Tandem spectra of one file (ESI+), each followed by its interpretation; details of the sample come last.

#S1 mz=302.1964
81.0701, 10.1 [C6H9+]; 95.0492, 12.3 [C6H7O+]; 99.0441, 27.2 [C5H7O2+]; 101.0598, 11.7 [C5H9O2+]; 105.0700, 18.3 [C8H9+ loss of C7H19NO5]; 109.0650, 11.0 [C7H9O+ loss of C8H19NO4]; 111.0805, 9.8 [C7H11O+ loss of C8H17NO4]; 121.1012, 12.4; 123.0805, 9.7; 125.0598, 33.0 [C7H9O2+ loss of C8H19NO3]; 127.0754, 9.0 [C7H11O2+ loss of C8H17NO3]; 139.0755, 15.1 [C8H11O2+ loss of C7H17NO3]; 151.0756, 10.9 [C9H11O2+ loss of C6H17NO3]; 161.0962, 9.0 [C11H13O+ loss of C4H15NO4]; 171.1169, 18.4 [C13H15+ loss of C2H13NO5]; 189.0912, 8.8 [C12H13O2+ loss of C3H15NO3]; 203.1068, 16.7 [C13H15O2+ loss of C2H13NO3]; 207.1018, 13.9 [C12H15O3+ loss of C3H13NO2]; 213.1275, 19.1 [C15H17O+ loss of H11NO4]; 221.1175, 19.9 [C13H17O3+ loss of C2H11NO2]; 231.1031, 17.7; 231.1381, 68.8 [C15H19O2+ loss of H9NO3]; 239.1282, 8.8 [C13H19O4+ loss of C2H9NO]; 249.1123, 43.6; 249.1486, 79.5 [C15H21O3+ loss of 2 H2O + NH3]; 267.1229, 100.0; 267.1587, 40.0 [C15H23O4+ loss of H2O + NH3]; 285.1336, 38.7
Annotation: C15H28NO5+; most likely C15H24O5 as [M+NH4]+. No structure assigned. Eluted at 3.9 min.

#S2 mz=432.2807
87.0442, 6.1 [C4H7O2+]; 89.0598, 100.0 [C4H9O2+ (*CCOCCO)]; 133.0860, 68.0; 177.1123, 17.9 [C8H17O4+ (*CCOCCOCCOCCO)]; 415.2541, 17.6 [C18H39O10+ loss of NH3]
Annotation: Likely Nonaethylene glycol, OCCOCCOCCOCCOCCOCCOCCOCCOCCO (C18H38O10, [M+NH4]+). Likely class: Organooxygen compounds. Eluted at 3.9 min.
Ranked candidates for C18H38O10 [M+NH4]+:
Nonaethylene glycol, OCCOCCOCCOCCOCCOCCOCCOCCOCCO 88%
not listed 12%

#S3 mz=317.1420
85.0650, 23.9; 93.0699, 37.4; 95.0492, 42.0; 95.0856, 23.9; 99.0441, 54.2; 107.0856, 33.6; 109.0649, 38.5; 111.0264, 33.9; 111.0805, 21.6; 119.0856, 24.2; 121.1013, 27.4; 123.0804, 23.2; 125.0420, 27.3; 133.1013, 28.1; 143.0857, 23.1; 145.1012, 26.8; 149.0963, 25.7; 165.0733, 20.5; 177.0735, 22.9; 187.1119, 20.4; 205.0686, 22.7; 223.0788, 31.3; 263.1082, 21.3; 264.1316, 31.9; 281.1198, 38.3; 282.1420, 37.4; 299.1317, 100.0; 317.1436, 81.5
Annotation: Losses from the precursor: H2O to 299.1317, 2 H2O to 281.1198. Ranked ion formulas (unconfirmed): C15H25O5S+, score 0.73; C17H22N2O2P+, score 0.19. Assuming C15H25O5S+: assigned ions: 299.1317 C15H23O4S+, 281.1198 C15H21O3S+, 223.0788 C12H15O2S+, 205.0686 C12H13OS+, 187.1119 C13H15O+, 165.0733 C10H13S+, 143.0857 C11H11+, 125.0420 C7H9S+, 119.0856 C9H11+, 111.0805 C7H11O+, 111.0264 C6H7S+, 109.0649 C7H9O+, 107.0856 C8H11+, 99.0441 C5H7O2+, 95.0856 C7H11+, 95.0492 C6H7O+, 93.0699 C7H9+, 85.0650 C5H9O+. Eluted at 3.9 min.

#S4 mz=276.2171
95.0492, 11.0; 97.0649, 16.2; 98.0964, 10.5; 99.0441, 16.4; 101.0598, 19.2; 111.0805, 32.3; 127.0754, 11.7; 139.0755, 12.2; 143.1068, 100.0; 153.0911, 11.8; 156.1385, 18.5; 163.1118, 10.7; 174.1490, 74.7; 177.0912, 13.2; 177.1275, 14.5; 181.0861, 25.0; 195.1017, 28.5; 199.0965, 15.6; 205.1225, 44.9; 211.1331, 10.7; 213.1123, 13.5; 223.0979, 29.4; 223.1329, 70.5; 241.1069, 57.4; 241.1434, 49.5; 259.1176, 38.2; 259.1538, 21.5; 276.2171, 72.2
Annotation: Best ion formula, uncertain: C14H30NO4+. This scan alone may not settle the call. Much of the strong signal is not assigned to this ion. Eluted at 3.9 min.

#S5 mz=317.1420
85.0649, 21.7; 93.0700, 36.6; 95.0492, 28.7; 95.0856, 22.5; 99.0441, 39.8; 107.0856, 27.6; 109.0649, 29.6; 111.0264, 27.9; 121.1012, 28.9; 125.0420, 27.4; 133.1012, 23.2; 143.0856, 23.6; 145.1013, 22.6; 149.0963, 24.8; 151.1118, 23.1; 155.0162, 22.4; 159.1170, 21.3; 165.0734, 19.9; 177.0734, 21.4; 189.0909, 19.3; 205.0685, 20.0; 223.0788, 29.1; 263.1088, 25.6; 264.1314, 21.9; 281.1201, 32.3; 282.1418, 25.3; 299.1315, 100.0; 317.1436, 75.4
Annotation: Losses from the precursor: H2O to 299.1315, 2 H2O to 281.1201. Ranked ion formulas (unconfirmed): C15H25O5S+, score 0.79; C17H22N2O2P+, score 0.21. Assuming C15H25O5S+: assigned ions: 299.1315 C15H23O4S+, 281.1201 C15H21O3S+, 223.0788 C12H15O2S+, 205.0685 C12H13OS+, 189.0909 C12H13O2+, 165.0734 C10H13S+, 159.1170 C12H15+, 155.0162 C7H7O2S+, 151.1118 C10H15O+, 143.0856 C11H11+, 125.0420 C7H9S+, 111.0264 C6H7S+, 109.0649 C7H9O+, 107.0856 C8H11+, 99.0441 C5H7O2+, 95.0856 C7H11+, 95.0492 C6H7O+, 93.0700 C7H9+, 85.0649 C5H9O+. Eluted at 4.0 min.

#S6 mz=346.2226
93.0700, 13.4 [C7H9+]; 95.0492, 32.0 [C6H7O+]; 99.0441, 36.0 [C5H7O2+]; 109.0649, 51.9 [C7H9O+]; 123.0805, 13.9; 125.0962, 31.0; 127.0754, 23.3 [C7H11O2+]; 135.0805, 16.7; 139.0755, 20.8 [C8H11O2+]; 149.0963, 15.6; 153.0912, 29.4 [C9H13O2+ loss of C8H19NO4]; 165.0912, 34.9; 167.1068, 100.0; 181.0861, 13.3 [C10H13O3+ loss of C7H19NO3]; 183.1019, 14.1 [C10H15O3+ loss of C7H17NO3]; 217.1225, 19.2 [C14H17O2+ loss of C3H15NO4]; 235.1331, 19.9 [C14H19O3+ loss of C3H13NO3]; 247.1332, 17.2 [C15H19O3+ loss of C2H13NO3]; 253.1437, 19.2 [C14H21O4+ loss of C3H11NO2]; 265.1439, 35.6 [C15H21O4+ loss of C2H11NO2]; 275.1285, 18.8; 275.1645, 31.8 [C17H23O3+ loss of H9NO3]; 283.1544, 18.9 [C15H23O5+ loss of C2H9NO]; 293.1388, 34.0; 293.1750, 39.3 [C17H25O4+ loss of 2 H2O + NH3]; 311.1125, 16.6; 311.1491, 29.2; 311.1859, 29.7 [C17H27O5+ loss of H2O + NH3]
Annotation: C17H32NO6+; most likely C17H28O6 as [M+NH4]+. No structure assigned. Eluted at 4.0 min.

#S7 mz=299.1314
93.0700, 17.0 [C7H9+]; 95.0492, 43.1 [C6H7O+]; 95.0856, 20.4 [C7H11+]; 99.0441, 49.2 [C5H7O2+]; 105.0699, 12.8 [C8H9+ loss of C7H14O4S]; 107.0856, 15.7 [C8H11+ loss of C7H12O4S]; 109.0649, 28.8 [C7H9O+ loss of C8H14O3S]; 113.0421, 13.3 [C6H9S+ loss of C9H14O4]; 119.0856, 17.2 [C9H11+ loss of C6H12O4S]; 123.0805, 17.1; 131.0856, 12.5 [C10H11+ loss of C5H12O4S]; 135.0805, 14.7; 145.1013, 18.9; 149.0962, 15.2; 153.0911, 16.4 [C9H13O2+ loss of C6H10O2S]; 155.0525, 16.2 [C8H11OS+ loss of C7H12O3]; 159.1169, 15.4 [C12H15+ loss of C3H8O4S]; 163.0576, 14.3 [C10H11S+ loss of C5H12O4]; 165.0910, 14.7; 189.0910, 13.0 [C12H13O2+ loss of C3H10O2S]; 203.1065, 13.5 [C13H15O2+ loss of C2H8O2S]; 205.0679, 40.0 [C12H13OS+ loss of C3H10O3]; 221.0990, 13.6 [C13H17OS+ loss of C2H6O3]; 221.1175, 13.7 [C13H17O3+ loss of C2H6OS]; 223.0785, 19.6 [C12H15O2S+ loss of C3H8O2]; 263.1315, 18.2; 281.1151, 18.1; 299.1312, 100.0 [precursor]
Annotation: Best ion formula, uncertain: C15H23O4S+. Eluted at 4.0 min.

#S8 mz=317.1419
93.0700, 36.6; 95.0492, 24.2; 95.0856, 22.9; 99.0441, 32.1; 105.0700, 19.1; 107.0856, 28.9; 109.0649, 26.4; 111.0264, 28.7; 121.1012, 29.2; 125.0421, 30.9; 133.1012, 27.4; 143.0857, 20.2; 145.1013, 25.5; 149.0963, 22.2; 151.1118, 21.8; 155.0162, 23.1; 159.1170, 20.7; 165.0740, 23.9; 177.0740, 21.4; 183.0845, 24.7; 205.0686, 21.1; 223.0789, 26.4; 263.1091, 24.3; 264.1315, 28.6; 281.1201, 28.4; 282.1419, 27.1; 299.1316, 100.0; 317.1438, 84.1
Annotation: Losses from the precursor: H2O to 299.1316, 2 H2O to 281.1201, 3 H2O to 263.1091. Ranked ion formulas (unconfirmed): C15H25O5S+, score 0.81; C17H22N2O2P+, score 0.18. Assuming C15H25O5S+: peaks explained: 299.1316 C15H23O4S+, 281.1201 C15H21O3S+, 223.0789 C12H15O2S+, 205.0686 C12H13OS+, 183.0845 C10H15OS+, 165.0740 C10H13S+, 159.1170 C12H15+, 155.0162 C7H7O2S+, 151.1118 C10H15O+, 143.0857 C11H11+, 125.0421 C7H9S+, 111.0264 C6H7S+, 109.0649 C7H9O+, 107.0856 C8H11+, 105.0700 C8H9+, 99.0441 C5H7O2+, 95.0856 C7H11+, 95.0492 C6H7O+, 93.0700 C7H9+. Eluted at 4.1 min.

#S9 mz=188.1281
79.0545, 9.1 [C6H7+ loss of C3H11NO3]; 83.0857, 14.1 [C6H11+ loss of C3H7NO3]; 93.0700, 9.4 [C7H9+ loss of C2H9NO3]; 97.1012, 26.8 [C7H13+ loss of C2H5NO3]; 107.0856, 40.7 [C8H11+ loss of CH7NO3]; 109.1012, 13.4 [C8H13+ loss of CH5NO3]; 111.0805, 17.0 [C7H11O+ loss of C2H7NO2]; 114.0914, 7.5 [C6H12NO+ loss of C3H6O2]; 124.1122, 15.2 [C8H14N+ loss of CH2O2 + H2O]; 125.0962, 52.7; 135.0805, 28.6; 142.1228, 22.6 [C8H16NO+ loss of CH2O2]; 152.1070, 13.8 [C9H14NO+ loss of 2 H2O]; 153.0911, 37.5 [C9H13O2+ loss of H2O + NH3]; 170.1176, 100.0 [C9H16NO2+ loss of H2O]; 171.1017, 11.1 [C9H15O3+ loss of NH3]
Annotation: Tentatively 9-amino-9-oxononanoic acid, NC(=O)CCCCCCCC(=O)O (C9H17NO3, [M+H]+). Likely class: Fatty Acyls. Eluted at 4.2 min.
Ranked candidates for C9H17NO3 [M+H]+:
9-amino-9-oxononanoic acid, NC(=O)CCCCCCCC(=O)O 53%
8-amino-7-oxononanoic acid, CC(N)C(=O)CCCCCC(=O)O 7%
8-amino-2-methyl-8-oxooctanoic acid, CC(CCCCCC(N)=O)C(=O)O 5%
not listed 35%

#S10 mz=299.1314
93.0700, 13.4 [C7H9+]; 95.0492, 25.0 [C6H7O+]; 95.0856, 21.1 [C7H11+]; 99.0441, 37.0 [C5H7O2+]; 107.0856, 12.5 [C8H11+ loss of C7H12O4S]; 109.0649, 18.9 [C7H9O+ loss of C8H14O3S]; 111.0264, 12.5 [C6H7S+ loss of C9H16O4]; 113.0420, 16.2 [C6H9S+ loss of C9H14O4]; 119.0857, 15.3 [C9H11+ loss of C6H12O4S]; 123.0805, 13.5; 135.0806, 10.5; 145.1013, 21.7; 149.0963, 12.0; 153.0911, 10.3 [C9H13O2+ loss of C6H10O2S]; 155.0526, 18.9 [C8H11OS+ loss of C7H12O3]; 159.1170, 14.5 [C12H15+ loss of C3H8O4S]; 163.0577, 16.5 [C10H11S+ loss of C5H12O4]; 165.0912, 10.5; 177.0734, 11.2 [C11H13S+ loss of C4H10O4]; 181.0860, 13.1 [C10H13O3+ loss of C5H10OS]; 187.1118, 10.7 [C13H15O+ loss of C2H8O3S]; 189.0911, 12.0 [C12H13O2+ loss of C3H10O2S]; 191.1066, 11.9 [C12H15O2+ loss of C3H8O2S]; 221.0993, 13.5 [C13H17OS+ loss of C2H6O3]; 223.0787, 23.6 [C12H15O2S+ loss of C3H8O2]; 263.1283, 12.4 [C15H19O4+ loss of H4S]; 281.1144, 11.1; 299.1313, 100.0 [precursor]
Annotation: Best ion formula, uncertain: C15H23O4S+. Eluted at 4.2 min.

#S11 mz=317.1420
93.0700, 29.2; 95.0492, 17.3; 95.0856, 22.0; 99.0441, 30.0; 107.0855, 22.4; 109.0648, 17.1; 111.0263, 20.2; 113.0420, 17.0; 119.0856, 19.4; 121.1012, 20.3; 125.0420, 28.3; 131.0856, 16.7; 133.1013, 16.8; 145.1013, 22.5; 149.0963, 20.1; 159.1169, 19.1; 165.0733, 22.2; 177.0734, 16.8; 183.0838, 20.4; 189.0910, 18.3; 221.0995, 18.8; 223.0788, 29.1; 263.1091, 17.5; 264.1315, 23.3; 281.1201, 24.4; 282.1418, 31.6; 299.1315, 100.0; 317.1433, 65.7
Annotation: Losses from the precursor: H2O to 299.1315, 2 H2O to 281.1201. Fragments with one fitting formula: 159.1169 C12H15+, 131.0856 C10H11+, 119.0856 C9H11+, 109.0648 C7H9O+, 107.0855 C8H11+, 99.0441 C5H7O2+, 95.0856 C7H11+, 95.0492 C6H7O+, 93.0700 C7H9+. Eluted at 4.2 min.

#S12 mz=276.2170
85.0649, 5.1 [C5H9O+ loss of C9H21NO3]; 95.0492, 9.8 [C6H7O+ loss of C8H23NO3]; 95.0856, 7.4 [C7H11+ loss of C7H19NO4]; 98.0965, 12.9 [C6H12N+ loss of C8H18O4]; 99.0441, 9.6 [C5H7O2+ loss of C9H23NO2]; 109.0649, 5.6 [C7H9O+ loss of C7H21NO3]; 111.0805, 7.7 [C7H11O+ loss of C7H19NO3]; 139.0755, 8.3 [C8H11O2+ loss of C6H19NO2]; 141.0547, 21.8 [C7H9O3+ loss of C7H21NO]; 143.1068, 100.0 [C8H15O2+ loss of C6H15NO2]; 153.0910, 9.7; 156.1385, 20.5 [C9H18NO+ loss of C5H12O3]; 157.0861, 7.9; 165.0370, 16.3; 167.1068, 9.6; 174.1490, 92.4 [C9H20NO2+ loss of C5H10O2]; 177.1275, 5.4 [C12H17O+ loss of C2H13NO3]; 181.0685, 5.4; 181.0863, 8.1; 181.1223, 9.2 [C11H17O2+ loss of C3H13NO2]; 195.1015, 7.1; 199.0960, 5.1; 205.1228, 8.7; 223.0974, 8.0; 223.1333, 22.4; 241.1079, 11.7; 241.1440, 17.2; 276.2185, 79.9 [precursor]
Annotation: Best ion formula, uncertain: C14H30NO4+. Eluted at 4.3 min.

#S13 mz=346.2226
95.0492, 66.3 [C6H7O+]; 99.0441, 100.0 [C5H7O2+]; 109.0649, 62.0 [C7H9O+]; 111.0805, 33.1 [C7H11O+]; 123.0805, 43.9; 125.0598, 35.0 [C7H9O2+]; 125.0962, 34.1; 127.0755, 58.1 [C7H11O2+]; 135.0805, 39.8; 139.0755, 38.6 [C8H11O2+]; 149.0963, 33.8; 153.0912, 67.8 [C9H13O2+ loss of C8H19NO4]; 165.0912, 75.4; 167.1069, 64.0; 181.0861, 32.3 [C10H13O3+ loss of C7H19NO3]; 183.1018, 46.3 [C10H15O3+ loss of C7H17NO3]; 217.1224, 33.0 [C14H17O2+ loss of C3H15NO4]; 235.1330, 31.8 [C14H19O3+ loss of C3H13NO3]; 247.1334, 42.9 [C15H19O3+ loss of C2H13NO3]; 265.1439, 72.9 [C15H21O4+ loss of C2H11NO2]; 275.1284, 48.1; 275.1645, 70.2 [C17H23O3+ loss of H9NO3]; 283.1556, 51.7; 293.1388, 99.4; 293.1750, 98.8 [C17H25O4+ loss of 2 H2O + NH3]; 311.1125, 31.6; 311.1490, 79.2; 311.1857, 45.8 [C17H27O5+ loss of H2O + NH3]
Annotation: C17H32NO6+; most likely C17H28O6 as [M+NH4]+. No structure assigned. Eluted at 4.4 min.

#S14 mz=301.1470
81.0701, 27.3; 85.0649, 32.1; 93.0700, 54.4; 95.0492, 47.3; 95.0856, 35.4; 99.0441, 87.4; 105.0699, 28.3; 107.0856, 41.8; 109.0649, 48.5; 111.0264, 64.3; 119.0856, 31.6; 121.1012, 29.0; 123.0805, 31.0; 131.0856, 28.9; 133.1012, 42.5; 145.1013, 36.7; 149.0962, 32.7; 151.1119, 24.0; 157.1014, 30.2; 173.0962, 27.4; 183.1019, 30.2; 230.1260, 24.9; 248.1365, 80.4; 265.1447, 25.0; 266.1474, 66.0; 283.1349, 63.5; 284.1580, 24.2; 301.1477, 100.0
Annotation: Fragments with one fitting formula: 157.1014 C12H13+, 151.1119 C10H15O+, 131.0856 C10H11+, 119.0856 C9H11+, 109.0649 C7H9O+, 107.0856 C8H11+, 105.0699 C8H9+, 99.0441 C5H7O2+, 95.0856 C7H11+, 95.0492 C6H7O+, 93.0700 C7H9+, 85.0649 C5H9O+, 81.0701 C6H9+. Eluted at 4.5 min.

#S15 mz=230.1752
95.0492, 13.6 [C6H7O+ loss of C6H17NO2]; 99.0441, 4.5 [C5H7O2+ loss of C7H17NO]; 107.0856, 7.1 [C8H11+ loss of C4H13NO3]; 109.1013, 5.9 [C8H13+ loss of C4H11NO3]; 112.1121, 27.9 [C7H14N+ loss of C5H10O3]; 125.0961, 9.6; 130.1227, 32.7 [C7H16NO+ loss of C5H8O2]; 135.0804, 7.3; 149.0962, 20.2; 153.0910, 20.7 [C9H13O2+ loss of C3H11NO]; 167.1068, 22.0; 174.1125, 100.0 [C8H16NO3+ loss of C4H8]; 177.0911, 15.0; 195.1017, 56.9; 213.1124, 29.6; 230.1750, 34.8 [precursor]
Annotation: Tentatively Icaridin, CCC(C)OC(=O)N1CCCCC1CCO or a related isomer (C12H23NO3, [M+H]+). Eluted at 4.5 min.

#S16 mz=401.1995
81.0701, 15.6 [C6H9+]; 85.0650, 18.1 [C5H9O+]; 93.0700, 38.9 [C7H9+]; 95.0492, 24.2 [C6H7O+]; 95.0855, 16.9 [C7H11+]; 99.0441, 46.5 [C5H7O2+]; 105.0700, 16.0 [C8H9+]; 107.0856, 27.4 [C8H11+]; 109.0649, 29.5 [C7H9O+]; 111.0264, 25.0 [C6H7S+]; 119.0857, 19.0 [C9H11+]; 121.1013, 31.4; 123.0805, 15.9; 125.0420, 16.5 [C7H9S+]; 127.0756, 14.6 [C7H11O2+]; 131.0856, 18.9 [C10H11+]; 133.1013, 25.9; 135.0805, 16.3; 145.1013, 18.3; 149.0963, 18.4; 157.1013, 17.2 [C12H13+]; 159.1170, 18.0 [C12H15+]; 165.0735, 15.0 [C10H13S+]; 165.0912, 16.4; 347.1671, 15.8 [C20H27O3S+ loss of 3 H2O]; 365.1789, 47.6 [C20H29O4S+ loss of 2 H2O]; 383.1896, 100.0 [C20H31O5S+ loss of H2O]; 401.2014, 46.3 [precursor]
Annotation: C20H33O6S+; most likely C20H32O6S as [M+H]+. No structure assigned. Eluted at 4.6 min.

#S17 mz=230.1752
112.1121, 28.6 [C7H14N+ loss of C5H10O3]; 125.0961, 7.8; 130.1227, 33.2 [C7H16NO+ (*N1CCCCC1CCO)]; 149.0962, 9.8; 153.0911, 8.8 [C9H13O2+ loss of C3H11NO]; 167.1067, 20.6; 174.1125, 100.0 [C8H16NO3+ (*OC(=O)N1CCCCC1CCO)]; 177.0910, 5.8; 195.1016, 40.8; 213.1122, 18.1; 230.1751, 35.9 [precursor]
Annotation: Likely Icaridin, CCC(C)OC(=O)N1CCCCC1CCO (C12H23NO3, [M+H]+). Likely class: Piperidines. Eluted at 4.6 min.
Ranked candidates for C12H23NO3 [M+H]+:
Icaridin, CCC(C)OC(=O)N1CCCCC1CCO 78%
not listed 22%

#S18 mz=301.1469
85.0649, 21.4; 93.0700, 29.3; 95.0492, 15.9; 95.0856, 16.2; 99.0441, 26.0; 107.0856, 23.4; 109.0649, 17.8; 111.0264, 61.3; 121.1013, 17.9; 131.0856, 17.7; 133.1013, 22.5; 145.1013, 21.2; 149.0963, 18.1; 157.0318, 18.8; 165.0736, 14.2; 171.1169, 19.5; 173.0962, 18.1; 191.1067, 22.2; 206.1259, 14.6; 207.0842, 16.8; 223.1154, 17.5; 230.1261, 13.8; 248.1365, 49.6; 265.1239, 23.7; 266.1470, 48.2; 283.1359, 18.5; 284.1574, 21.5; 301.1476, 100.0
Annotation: Losses from the precursor: H2O to 283.1359. Fragments with one fitting formula: 171.1169 C13H15+, 131.0856 C10H11+, 109.0649 C7H9O+, 107.0856 C8H11+, 99.0441 C5H7O2+, 95.0856 C7H11+, 95.0492 C6H7O+, 93.0700 C7H9+, 85.0649 C5H9O+. Eluted at 4.6 min.

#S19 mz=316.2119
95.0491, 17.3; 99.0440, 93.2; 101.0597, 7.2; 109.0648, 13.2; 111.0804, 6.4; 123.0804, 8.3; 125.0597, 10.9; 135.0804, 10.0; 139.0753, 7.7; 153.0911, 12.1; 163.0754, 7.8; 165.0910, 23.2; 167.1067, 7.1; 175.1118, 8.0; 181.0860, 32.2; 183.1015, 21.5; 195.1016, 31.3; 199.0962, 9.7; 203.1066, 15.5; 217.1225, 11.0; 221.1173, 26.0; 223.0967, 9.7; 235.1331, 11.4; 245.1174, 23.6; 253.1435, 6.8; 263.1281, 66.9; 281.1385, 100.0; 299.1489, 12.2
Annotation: Best ion formula, uncertain: C16H30NO5+. This scan alone may not settle the call. Much of the strong signal is not assigned to this ion. Eluted at 4.7 min.

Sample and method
Source given for the study: environmental samples
MS platform: Q Exactive
Study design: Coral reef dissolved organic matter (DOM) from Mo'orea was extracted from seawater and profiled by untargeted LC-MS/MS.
Material: seawater DOM (PPL extract)
Setting: coral reef, Mo'orea
Method: Q Exactive LC-MS/MS, PPL extract
Data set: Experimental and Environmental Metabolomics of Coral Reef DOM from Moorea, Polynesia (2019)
